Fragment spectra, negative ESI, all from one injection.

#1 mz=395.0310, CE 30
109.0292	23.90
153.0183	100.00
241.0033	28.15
Ion formula C13H15O12S-; adduct and structure open. tR 1.0 min.
Assigned peaks: 153.0183: C7H5O4-; 109.0292: C6H5O2-

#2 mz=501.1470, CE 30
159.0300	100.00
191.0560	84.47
Best ion formula, uncertain: C18H29O16-. tR 1.0 min.
Assigned peaks: 191.0560: C7H11O6-; 159.0300: C6H7O5-

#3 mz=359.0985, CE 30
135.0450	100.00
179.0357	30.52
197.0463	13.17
[M-H]- of C15H20O10; a weak lead is O=C(O)C(O)Cc1ccc(OC2OC(CO)C(O)C(O)C2O)c(O)c1 or something close to it. tR 1.0 min.
Assigned peaks: 135.0450: C8H7O2-

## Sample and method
Organism or sample type: Ipomoea batatas
Acquired on: Shimadzu LCMS-9030
Study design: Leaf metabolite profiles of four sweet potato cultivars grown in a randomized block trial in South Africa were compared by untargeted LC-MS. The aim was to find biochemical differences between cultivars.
Run details: method: reversed-phase C18, negative mode, Shimadzu LCMS-9030 qTOF; material: leaves; strain: Jane; extract: 80% methanol; sample source: leaves Biological Replication
Study: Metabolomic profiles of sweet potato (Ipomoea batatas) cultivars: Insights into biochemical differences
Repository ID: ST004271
